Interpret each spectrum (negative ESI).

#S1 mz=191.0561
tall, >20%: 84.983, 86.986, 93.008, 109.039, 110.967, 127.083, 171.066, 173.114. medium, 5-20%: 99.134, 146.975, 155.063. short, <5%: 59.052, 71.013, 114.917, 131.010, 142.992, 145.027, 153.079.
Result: Best ion formula, uncertain: C7H11O6-. Some main peaks are unassigned, so the spectrum may be mixed. The spectrum may be mixed. RT = 64.6 min Collision energy 35.

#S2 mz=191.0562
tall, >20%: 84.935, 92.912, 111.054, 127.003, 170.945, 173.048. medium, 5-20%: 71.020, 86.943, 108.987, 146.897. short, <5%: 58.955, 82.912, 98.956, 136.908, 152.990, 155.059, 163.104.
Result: Best ion formula, uncertain: C7H11O6-. Some main peaks are unassigned, so the spectrum may be mixed. RT = 65.8 min Collision energy 35.

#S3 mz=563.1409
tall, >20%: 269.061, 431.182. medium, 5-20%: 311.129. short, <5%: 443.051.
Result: Best ion formula, uncertain: C26H27O14-. This scan alone may not settle the call. Estimated probability 0.90. RT = 64.6 min Collision energy 35.
Structure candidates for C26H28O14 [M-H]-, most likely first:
  Apiin, O=c1cc(-c2ccc(O)cc2)oc2cc(OC3OC(CO)C(O)C(O)C3OC3OCC(O)(CO)C3O)cc(O)c12 (16%)
  Schaftoside, O=c1cc(-c2ccc(O)cc2)oc2c(C3OCC(O)C(O)C3O)c(O)c(C3OC(CO)C(O)C(O)C3O)c(O)c12 (4%)
  something else (80%)
Peaks:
  311.129: C19H19O4-

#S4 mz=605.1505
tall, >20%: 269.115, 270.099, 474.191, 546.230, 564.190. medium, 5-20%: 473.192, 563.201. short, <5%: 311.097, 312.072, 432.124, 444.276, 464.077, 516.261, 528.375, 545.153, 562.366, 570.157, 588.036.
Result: Best ion formula, uncertain: C28H29O15-. This scan alone may not settle the call. Some main peaks are unassigned, so the spectrum may be mixed. RT = 64.8 min Collision energy 35.

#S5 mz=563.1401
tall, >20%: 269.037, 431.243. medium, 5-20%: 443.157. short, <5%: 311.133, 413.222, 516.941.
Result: The ion is C26H27O14-. This scan alone may not settle the call. Some main peaks are unassigned, so the spectrum may be mixed. RT = 65.1 min Collision energy 35.

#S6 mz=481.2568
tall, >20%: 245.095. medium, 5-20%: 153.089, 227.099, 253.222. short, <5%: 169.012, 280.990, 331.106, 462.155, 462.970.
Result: Best ion formula, uncertain: C22H42O9P-. Estimated probability 0.63. The spectrum may be mixed. RT = 65.3 min Collision energy 35.
Peaks:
  245.095: C11H18O4P-

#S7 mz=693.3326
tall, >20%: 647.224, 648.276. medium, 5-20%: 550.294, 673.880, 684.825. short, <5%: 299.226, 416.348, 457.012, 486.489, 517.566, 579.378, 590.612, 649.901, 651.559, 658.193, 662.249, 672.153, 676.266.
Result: Neutral losses: C2H7N to 648.276. Candidate ion formulas, none certain: C26H54N4O15P- (score 0.47, explains 37%). RT = 65.4 min Collision energy 35.

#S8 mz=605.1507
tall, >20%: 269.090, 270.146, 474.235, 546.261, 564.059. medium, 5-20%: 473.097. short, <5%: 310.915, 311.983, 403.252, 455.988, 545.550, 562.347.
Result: Best ion formula, uncertain: C28H29O15-. This scan alone may not settle the call. Some main peaks are unassigned, so the spectrum may be mixed. RT = 65.4 min Collision energy 35.

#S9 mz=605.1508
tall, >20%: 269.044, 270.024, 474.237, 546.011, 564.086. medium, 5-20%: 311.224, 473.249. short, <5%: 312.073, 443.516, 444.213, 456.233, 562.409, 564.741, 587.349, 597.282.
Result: Best ion formula, uncertain: C28H29O15-. This scan alone may not settle the call. Some main peaks are unassigned, so the spectrum may be mixed. RT = 64.8 min Collision energy 35.

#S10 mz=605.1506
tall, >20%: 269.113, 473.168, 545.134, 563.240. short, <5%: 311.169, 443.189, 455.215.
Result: Best ion formula, uncertain: C28H29O15-. This scan alone may not settle the call. Some main peaks are unassigned, so the spectrum may be mixed. RT = 64.5 min Collision energy 35.

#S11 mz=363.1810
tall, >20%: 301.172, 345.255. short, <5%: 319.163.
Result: The ion is C20H27O6-. This scan alone may not settle the call. Some main peaks are unassigned, so the spectrum may be mixed. RT = 64.9 min Collision energy 35.

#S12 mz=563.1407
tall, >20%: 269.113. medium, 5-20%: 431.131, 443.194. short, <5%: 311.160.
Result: The ion is C26H27O14-. This scan alone may not settle the call. Some main peaks are unassigned, so the spectrum may be mixed. The spectrum may be mixed. RT = 65.7 min Collision energy 35.

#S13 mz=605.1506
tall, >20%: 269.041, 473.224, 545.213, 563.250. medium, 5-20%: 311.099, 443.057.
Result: Best ion formula, uncertain: C28H29O15-. Some main peaks are unassigned, so the spectrum may be mixed. RT = 65.0 min Collision energy 35.

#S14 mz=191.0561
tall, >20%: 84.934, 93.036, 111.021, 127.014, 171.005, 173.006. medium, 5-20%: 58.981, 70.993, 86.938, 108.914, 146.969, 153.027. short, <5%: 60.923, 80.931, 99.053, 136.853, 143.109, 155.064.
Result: Best ion formula, uncertain: C7H11O6-. This scan alone may not settle the call. Some main peaks are unassigned, so the spectrum may be mixed. RT = 65.1 min Collision energy 35.

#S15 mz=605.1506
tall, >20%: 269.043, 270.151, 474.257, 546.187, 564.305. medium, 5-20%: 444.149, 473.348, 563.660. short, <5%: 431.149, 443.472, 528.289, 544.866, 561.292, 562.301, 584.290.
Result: Best ion formula, uncertain: C28H29O15-. Some main peaks are unassigned, so the spectrum may be mixed. RT = 65.4 min Collision energy 35.

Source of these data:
Listed for the study as a whole: Petroselinum crispum, blank sample
MS platform: LTQ-FT (Thermo Fisher Scientific)
This injection: organism: Petroselinum crispum; treatment: greenhouse grown; tissue: shoot; cultivar: Paramount
Title: LC-MS analysis of parsley
